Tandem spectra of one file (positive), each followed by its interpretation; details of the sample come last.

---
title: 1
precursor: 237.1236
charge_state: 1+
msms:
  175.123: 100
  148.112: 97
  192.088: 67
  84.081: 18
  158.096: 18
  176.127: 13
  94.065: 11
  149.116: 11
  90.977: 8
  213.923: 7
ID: Tentative composition C12H17N2O3+. Estimated probability 0.78. Eluted at 0.8 min.
Peak assignments: 84.081: C5H10N+ | 94.065: C6H8N+ | 148.112: C10H14N+ (C2H3NO3 lost) | 158.096: C11H12N+ (CH5NO3 lost) | 175.123: C11H15N2+ (CH2O3 lost)
Candidates for C12H18N2O4 [M+H-H2O]+, with the chance of each: pyrraline, NC(CCCCn1c(C=O)ccc1CO)C(=O)O: 23% | none of these: 77%

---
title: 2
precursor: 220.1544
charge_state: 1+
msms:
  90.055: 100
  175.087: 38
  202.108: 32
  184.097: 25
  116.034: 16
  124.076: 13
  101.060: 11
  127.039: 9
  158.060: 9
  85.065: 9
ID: Tentative composition C10H22NO4+. Estimated probability 0.88. Eluted at 0.6 min.
Peak assignments: 85.065: C5H9O+ | 90.055: C3H8NO2+ | 101.060: C5H9O2+ | 116.034: C4H6NO3+ | 124.076: C7H10NO+ (C3H12O3 lost)

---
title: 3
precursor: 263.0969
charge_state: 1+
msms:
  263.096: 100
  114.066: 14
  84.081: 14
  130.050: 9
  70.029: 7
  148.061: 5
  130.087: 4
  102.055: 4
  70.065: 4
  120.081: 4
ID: Low-mass fragments fit 120.081 C8H10N+, 102.055 C4H8NO2+, 84.081 C5H10N+, 70.065 C4H8N+, 70.029 C3H4NO+. No formula scored well. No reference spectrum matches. Eluted at 0.5 min.

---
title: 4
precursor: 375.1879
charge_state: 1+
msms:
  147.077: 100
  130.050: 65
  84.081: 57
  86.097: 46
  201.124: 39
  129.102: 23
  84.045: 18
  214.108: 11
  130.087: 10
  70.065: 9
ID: [M+H]+ of C15H26N4O7; a weak lead is Leu-Asp-Gln, CC(C)CC(N)C(=O)NC(CC(=O)O)C(=O)NC(CCC(N)=O)C(=O)O or something close to it. Estimated probability 0.51. Eluted at 0.5 min.
Peak assignments: 70.065: C4H8N+ | 84.045: C4H6NO+ | 84.081: C5H10N+ | 86.097: C5H12N+ | 129.102: C6H13N2O+ | 130.050: C5H8NO3+ | 130.087: C6H12NO2+ | 147.077: C5H11N2O3+ | 201.124: C9H17N2O3+ | 214.108: C10H16NO4+

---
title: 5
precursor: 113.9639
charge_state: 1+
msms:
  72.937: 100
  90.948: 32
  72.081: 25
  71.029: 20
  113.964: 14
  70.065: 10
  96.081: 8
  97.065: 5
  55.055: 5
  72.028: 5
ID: Probably not a sample metabolite as such: iron adduct ion, FeC2H4NO+. Estimated probability 0.97. Eluted at 0.8 min.

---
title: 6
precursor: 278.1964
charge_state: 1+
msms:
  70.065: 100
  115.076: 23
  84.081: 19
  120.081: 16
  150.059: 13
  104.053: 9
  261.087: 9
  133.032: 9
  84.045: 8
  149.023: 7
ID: Low-mass fragments fit 115.076 C6H11O2+, 84.081 C5H10N+, 70.065 C4H8N+. Ranked ion formulas (unconfirmed): C13H28NO5+ (score 0.24, explains 66%). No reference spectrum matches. Eluted at 0.5 min.

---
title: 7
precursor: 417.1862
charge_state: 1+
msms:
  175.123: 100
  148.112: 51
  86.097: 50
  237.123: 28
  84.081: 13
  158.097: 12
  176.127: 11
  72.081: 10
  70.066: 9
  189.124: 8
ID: Mass differences fit C6H12O6 to 237.123. Low-mass fragments fit 158.097 C11H12N+, 148.112 C10H14N+, 86.097 C5H12N+, 84.081 C5H10N+, 72.081 C4H10N+, 70.066 C4H8N+. Ranked ion formulas (unconfirmed): C18H29N2O9+ (score 0.27, explains 95%). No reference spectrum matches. Eluted at 0.6 min.

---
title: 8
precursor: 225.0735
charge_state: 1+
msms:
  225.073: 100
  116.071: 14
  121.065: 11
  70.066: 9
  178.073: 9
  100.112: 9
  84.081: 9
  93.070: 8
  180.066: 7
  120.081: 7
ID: Low-mass fragments fit 120.081 C8H10N+, 116.071 C5H10NO2+, 93.070 C7H9+, 70.066 C4H8N+. No formula scored well. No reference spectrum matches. Eluted at 0.6 min.

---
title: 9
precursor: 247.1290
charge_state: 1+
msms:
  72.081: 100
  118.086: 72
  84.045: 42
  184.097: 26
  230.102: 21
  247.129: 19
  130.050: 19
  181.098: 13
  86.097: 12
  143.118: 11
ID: Tentatively gamma-glutamylvaline, CC(C)C(NC(=O)CCC(N)C(=O)O)C(=O)O (C10H18N2O5, [M+H]+). Class: Carboxylic acids and derivatives. Estimated probability 0.68. Eluted at 0.5 min.
Peak assignments: 72.081: C4H10N+ | 84.045: C4H6NO+ | 86.097: C5H12N+ | 118.086: C5H12NO2+ | 130.050: C5H8NO3+ | 143.118: C7H15N2O+ | 181.098: C9H13N2O2+ (CH6O3 lost) | 184.097: C9H14NO3+ (CH5NO2 lost) | 230.102: C10H16NO5+ (NH3 lost) | 247.129: precursor
Candidates for C10H18N2O5 [M+H]+, with the chance of each: gamma-glutamylvaline, CC(C)C(NC(=O)CCC(N)C(=O)O)C(=O)O: 68% | 2-amino-5-[[(1S)-1-carboxybutyl]amino]-5-oxopentanoic acid, CCCC(NC(=O)CCC(N)C(=O)O)C(=O)O: 4% | none of these: 28%

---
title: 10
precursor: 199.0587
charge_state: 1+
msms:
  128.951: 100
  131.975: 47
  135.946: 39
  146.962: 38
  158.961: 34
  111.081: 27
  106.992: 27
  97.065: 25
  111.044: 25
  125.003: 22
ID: Low-mass fragments fit 111.081 C7H11O+, 111.044 C6H7O2+. No formula scored well. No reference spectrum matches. Eluted at 0.7 min.

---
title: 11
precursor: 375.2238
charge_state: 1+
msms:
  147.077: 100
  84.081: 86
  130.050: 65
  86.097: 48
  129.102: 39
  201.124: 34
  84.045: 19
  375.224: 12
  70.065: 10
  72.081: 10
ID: [M+H]+ of C16H30N4O6; a weak lead is aspartylisoleucyllysine, CCC(C)C(NC(=O)C(N)CC(=O)O)C(=O)NC(CCCCN)C(=O)O or something close to it. Estimated probability 0.51. Eluted at 0.5 min.
Peak assignments: 70.065: C4H8N+ | 72.081: C4H10N+ | 84.045: C4H6NO+ | 84.081: C5H10N+ | 86.097: C5H12N+ | 129.102: C6H13N2O+ | 130.050: C5H8NO3+ | 147.077: C5H11N2O3+ | 201.124: C9H17N2O3+ | 375.224: precursor

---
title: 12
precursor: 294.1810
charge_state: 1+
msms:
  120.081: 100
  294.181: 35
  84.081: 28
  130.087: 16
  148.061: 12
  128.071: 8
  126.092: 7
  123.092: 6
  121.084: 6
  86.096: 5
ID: Tentative composition C15H24N3O3+. Class: Carboxylic acids and derivatives. Estimated probability 0.66. Eluted at 0.5 min.
Peak assignments: 84.081: C5H10N+ | 86.096: C5H12N+ | 120.081: C8H10N+ | 126.092: C7H12NO+ | 128.071: C6H10NO2+ | 130.087: C6H12NO2+ | 294.181: precursor
Candidates for C15H23N3O3 [M+H]+, with the chance of each: phenylalanyllysine, NCCCCC(NC(=O)C(N)Cc1ccccc1)C(=O)O: 41% | none of these: 59%

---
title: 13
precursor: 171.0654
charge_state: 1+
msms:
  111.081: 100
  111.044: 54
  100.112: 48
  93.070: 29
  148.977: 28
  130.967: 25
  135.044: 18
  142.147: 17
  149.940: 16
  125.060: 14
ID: C8H11O4+; most likely C8H10O4 as [M+H]+. No structure assigned. Estimated probability 0.84. Eluted at 0.6 min.
Peak assignments: 93.070: C7H9+ (CH2O4 lost) | 111.044: C6H7O2+ (C2H4O2 lost) | 125.060: C7H9O2+ (CH2O2 lost) | 135.044: C8H7O2+ (2 H2O lost)
Candidates for C8H10O4 [M+H]+, with the chance of each: 3,4-dihydroxyphenylglycol, OCC(O)c1ccc(O)c(O)c1: 7% | 1,6-Dihydroxy-4-methylcyclohexa-2,4-diene-1-carboxylic acid, CC1=CC(O)C(O)(C(=O)O)C=C1: 4% | none of these: 89%

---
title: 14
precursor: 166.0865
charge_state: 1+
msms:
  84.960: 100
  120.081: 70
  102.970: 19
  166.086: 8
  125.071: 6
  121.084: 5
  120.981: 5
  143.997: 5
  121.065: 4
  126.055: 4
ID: The ion is C9H12NO2+. Much of the strong signal is not assigned to this ion. Eluted at 0.7 min.

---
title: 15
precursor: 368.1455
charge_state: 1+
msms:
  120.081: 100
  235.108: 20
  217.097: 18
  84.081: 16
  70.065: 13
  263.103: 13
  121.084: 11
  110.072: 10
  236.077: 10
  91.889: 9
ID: [M+H]+ of C16H21N3O7; probably Phe-Asp-Ser, NC(Cc1ccccc1)C(=O)NC(CC(=O)O)C(=O)NC(CO)C(=O)O or a near isomer. Class: Polypeptides. Estimated probability 0.73. Eluted at 0.6 min.
Peak assignments: 70.065: C4H8N+ | 84.081: C5H10N+ | 110.072: C5H8N3+ | 120.081: C8H10N+ | 217.097: C12H13N2O2+ | 235.108: C12H15N2O3+ | 236.077: C8H14NO7+ | 263.103: C13H15N2O4+
Candidates for C16H21N3O7 [M+H]+, with the chance of each: Phe-Asp-Ser, NC(Cc1ccccc1)C(=O)NC(CC(=O)O)C(=O)NC(CO)C(=O)O: 73% | none of these: 27%

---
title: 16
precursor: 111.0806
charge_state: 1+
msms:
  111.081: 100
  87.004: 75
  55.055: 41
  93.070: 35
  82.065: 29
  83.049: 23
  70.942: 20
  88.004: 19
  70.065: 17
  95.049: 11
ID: Mass differences fit H2O to 93.070, C2H4 to 83.049. Low-mass fragments fit 93.070 C7H9+, 83.049 C5H7O+, 82.065 C5H8N+, 70.065 C4H8N+, 55.055 C4H7+. No formula scored well. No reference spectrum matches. Eluted at 0.7 min.

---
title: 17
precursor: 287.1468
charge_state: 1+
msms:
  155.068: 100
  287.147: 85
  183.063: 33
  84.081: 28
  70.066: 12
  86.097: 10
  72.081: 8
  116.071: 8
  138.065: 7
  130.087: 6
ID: Low-mass fragments fit 130.087 C6H12NO2+, 116.071 C5H10NO2+, 86.097 C5H12N+, 84.081 C5H10N+, 72.081 C4H10N+, 70.066 C4H8N+. No formula scored well. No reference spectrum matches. Eluted at 0.6 min.

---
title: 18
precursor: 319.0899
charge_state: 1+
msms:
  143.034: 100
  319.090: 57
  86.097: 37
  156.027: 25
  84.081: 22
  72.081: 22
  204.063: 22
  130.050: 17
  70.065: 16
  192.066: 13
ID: C13H16N2NaO6+; most likely C13H16N2O6 as [M+Na]+. No structure assigned. Estimated probability 0.80. Eluted at 0.5 min.
Peak assignments: 70.065: C4H8N+ | 72.081: C4H10N+ | 84.081: C5H10N+ | 86.097: C5H12N+ | 130.050: C5H8NO3+ | 143.034: C6H7O4+ | 156.027: C4H7NNaO4+ | 192.066: C10H10NO3+ | 204.063: C9H11NNaO3+ | 319.090: precursor

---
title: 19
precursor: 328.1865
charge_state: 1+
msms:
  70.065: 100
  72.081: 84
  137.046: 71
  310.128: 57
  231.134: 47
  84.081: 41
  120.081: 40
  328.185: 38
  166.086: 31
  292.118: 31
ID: Tentative composition C15H26N3O5+. Estimated probability 0.56. Eluted at 0.5 min.
Peak assignments: 70.065: C4H8N+ | 72.081: C4H10N+ | 84.081: C5H10N+ | 120.081: C8H10N+ | 166.086: C9H12NO2+ | 231.134: C10H19N2O4+ (C5H7NO lost) | 328.185: precursor

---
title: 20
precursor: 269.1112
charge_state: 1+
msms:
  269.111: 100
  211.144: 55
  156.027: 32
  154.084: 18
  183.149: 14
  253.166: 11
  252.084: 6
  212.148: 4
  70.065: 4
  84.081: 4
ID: C10H18N2NaO5+; most likely C10H18N2O5 as [M+Na]+. No structure assigned. Eluted at 0.7 min.

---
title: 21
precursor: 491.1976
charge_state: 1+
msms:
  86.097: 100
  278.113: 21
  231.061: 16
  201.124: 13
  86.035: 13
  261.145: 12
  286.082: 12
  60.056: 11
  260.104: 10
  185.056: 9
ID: C19H31N4O11+; most likely C19H30N4O11 as [M+H]+. No structure assigned. Estimated probability 0.72. Eluted at 0.7 min.
Peak assignments: 86.097: C5H12N+ | 185.056: C7H9N2O4+ | 201.124: C9H17N2O3+ | 231.061: C8H11N2O6+ | 260.104: C13H14N3O3+ | 261.145: C11H21N2O5+ | 278.113: C13H16N3O4+
Candidates for C19H30N4O11 [M+H]+, with the chance of each: CC(C)CC(NC(=O)C(CC(=O)O)NC(=O)C(N)CC(=O)O)C(=O)NC(CCC(=O)O)C(=O)O (in silico): 14% | none of these: 86%

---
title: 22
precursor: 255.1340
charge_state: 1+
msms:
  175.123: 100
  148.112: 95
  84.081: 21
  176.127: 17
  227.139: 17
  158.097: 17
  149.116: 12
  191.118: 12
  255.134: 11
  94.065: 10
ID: Tentatively pyrraline, NC(CCCCn1c(C=O)ccc1CO)C(=O)O (C12H18N2O4, [M+H]+). Class: Carboxylic acids and derivatives. Estimated probability 0.68. Eluted at 0.7 min.
Peak assignments: 84.081: C5H10N+ | 94.065: C6H8N+ | 148.112: C10H14N+ | 158.097: C11H12N+ (CH7NO4 lost) | 175.123: C11H15N2+ (CH4O4 lost) | 191.118: C11H15N2O+ (CH2O2 + H2O lost) | 227.139: C11H19N2O3+ (CO lost) | 255.134: precursor
Candidates for C12H18N2O4 [M+H]+, with the chance of each: pyrraline, NC(CCCCn1c(C=O)ccc1CO)C(=O)O: 68% | NC(CCCCc1cc(CO)[nH]c1C=O)C(=O)O: 4% | none of these: 28%

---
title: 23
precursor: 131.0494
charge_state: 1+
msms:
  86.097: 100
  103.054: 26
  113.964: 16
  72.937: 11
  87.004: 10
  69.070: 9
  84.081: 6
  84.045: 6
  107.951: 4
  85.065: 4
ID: Mass differences fit CO to 103.054. Low-mass fragments fit 103.054 C8H7+, 84.081 C5H10N+, 69.070 C5H9+. No formula scored well. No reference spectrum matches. Eluted at 0.5 min.

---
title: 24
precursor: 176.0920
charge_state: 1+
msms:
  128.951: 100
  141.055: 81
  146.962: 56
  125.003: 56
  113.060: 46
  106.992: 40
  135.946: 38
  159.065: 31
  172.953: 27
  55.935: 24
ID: C7H14NO4+; most likely C7H10O4 as [M+NH4]+. No structure assigned. Much of the strong signal is not assigned to this ion. Eluted at 0.7 min.

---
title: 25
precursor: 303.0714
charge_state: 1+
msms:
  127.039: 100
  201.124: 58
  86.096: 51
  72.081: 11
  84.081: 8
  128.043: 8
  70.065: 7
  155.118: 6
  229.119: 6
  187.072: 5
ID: Mass differences fit C6H8O6 to 127.039. Low-mass fragments fit 127.039 C6H7O3+, 86.096 C5H12N+, 84.081 C5H10N+, 72.081 C4H10N+, 70.065 C4H8N+. No formula scored well. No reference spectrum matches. Eluted at 0.5 min.

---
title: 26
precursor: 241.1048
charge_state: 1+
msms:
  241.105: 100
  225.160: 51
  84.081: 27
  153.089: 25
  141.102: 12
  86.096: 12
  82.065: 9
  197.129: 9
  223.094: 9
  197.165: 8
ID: Mass differences fit H2O to 223.094. Low-mass fragments fit 86.096 C5H12N+, 84.081 C5H10N+, 82.065 C5H8N+. No formula scored well. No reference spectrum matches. Eluted at 0.6 min.

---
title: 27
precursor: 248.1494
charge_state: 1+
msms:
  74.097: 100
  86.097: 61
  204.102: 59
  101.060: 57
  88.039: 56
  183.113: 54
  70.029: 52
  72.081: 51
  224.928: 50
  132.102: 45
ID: Tentative composition C11H22NO5+. A better scan would help confirm this. Estimated probability 0.81. Eluted at 0.6 min.
Peak assignments: 70.029: C3H4NO+ | 72.081: C4H10N+ | 74.097: C4H12N+ | 86.097: C5H12N+ | 88.039: C3H6NO2+ | 101.060: C5H9O2+ | 132.102: C6H14NO2+

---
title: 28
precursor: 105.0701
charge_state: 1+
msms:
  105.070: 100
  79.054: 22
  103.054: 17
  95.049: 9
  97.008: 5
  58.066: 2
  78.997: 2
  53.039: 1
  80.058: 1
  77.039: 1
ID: The ion is C8H9+. Possibly formed in the source. Eluted at 0.7 min.

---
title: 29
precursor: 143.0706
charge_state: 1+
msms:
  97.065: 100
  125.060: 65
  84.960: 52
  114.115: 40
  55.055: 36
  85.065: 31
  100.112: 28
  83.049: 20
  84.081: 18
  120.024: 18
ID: Mass differences fit H2O to 125.060, CH2O2 to 97.065, C2H4O2 to 83.049. Low-mass fragments fit 125.060 C7H9O2+, 55.055 C4H7+. No formula scored well. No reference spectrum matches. Eluted at 0.5 min.

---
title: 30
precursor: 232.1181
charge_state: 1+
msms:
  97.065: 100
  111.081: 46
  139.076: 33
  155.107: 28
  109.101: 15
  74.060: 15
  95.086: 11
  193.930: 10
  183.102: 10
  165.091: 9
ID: C10H18NO5+; most likely C10H17NO5 as [M+H]+. No structure assigned. Estimated probability 0.75. Eluted at 0.6 min.
Peak assignments: 74.060: C3H8NO+ | 95.086: C7H11+ | 97.065: C6H9O+ | 109.101: C8H13+ | 111.081: C7H11O+ | 139.076: C8H11O2+ (C2H7NO3 lost) | 155.107: C9H15O2+ (CH3NO3 lost)

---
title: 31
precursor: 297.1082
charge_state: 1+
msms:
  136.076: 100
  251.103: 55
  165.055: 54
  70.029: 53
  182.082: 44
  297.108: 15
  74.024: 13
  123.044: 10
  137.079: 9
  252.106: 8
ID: Tentatively NC(CC(=O)NC(Cc1ccc(O)cc1)C(=O)O)C(=O)O (C13H16N2O6, [M+H]+). Estimated probability 0.62. Eluted at 0.5 min.
Peak assignments: 70.029: C3H4NO+ | 74.024: C2H4NO2+ | 123.044: C7H7O2+ | 136.076: C8H10NO+ | 165.055: C9H9O3+ | 182.082: C9H12NO3+ | 251.103: C12H15N2O4+ (CH2O2 lost) | 297.108: precursor
Candidates for C13H16N2O6 [M+H]+, with the chance of each: NC(CC(=O)NC(Cc1ccc(O)cc1)C(=O)O)C(=O)O: 62% | Aspartyltyrosine, NC(CC(=O)O)C(=O)NC(Cc1ccc(O)cc1)C(=O)O: 9% | none of these: 29%

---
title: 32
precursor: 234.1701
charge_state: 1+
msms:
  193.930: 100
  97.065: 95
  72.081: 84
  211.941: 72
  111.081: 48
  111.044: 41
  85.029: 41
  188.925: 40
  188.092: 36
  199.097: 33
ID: Tentative composition C11H24NO4+. Estimated probability 0.88. Eluted at 0.7 min.
Peak assignments: 85.029: C4H5O2+ | 97.065: C6H9O+ | 111.044: C6H7O2+ | 111.081: C7H11O+

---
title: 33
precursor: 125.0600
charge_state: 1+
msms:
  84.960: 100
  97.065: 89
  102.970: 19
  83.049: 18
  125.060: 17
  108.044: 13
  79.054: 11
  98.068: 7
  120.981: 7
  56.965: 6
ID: The ion is C7H9O2+. Eluted at 0.5 min.

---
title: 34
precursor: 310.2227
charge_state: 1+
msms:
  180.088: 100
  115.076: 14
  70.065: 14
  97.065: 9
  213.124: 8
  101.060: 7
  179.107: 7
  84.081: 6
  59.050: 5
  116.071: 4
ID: Tentative composition C14H32NO6+. A better scan would help confirm this. Eluted at 0.6 min.

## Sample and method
Organism: Mus musculus
Acquired on: Q Exactive
Preparation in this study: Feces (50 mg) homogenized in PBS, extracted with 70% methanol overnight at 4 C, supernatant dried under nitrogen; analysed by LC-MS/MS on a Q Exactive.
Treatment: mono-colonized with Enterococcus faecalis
Material: feces
Study: Mono-Colonized GF Reporter Mice
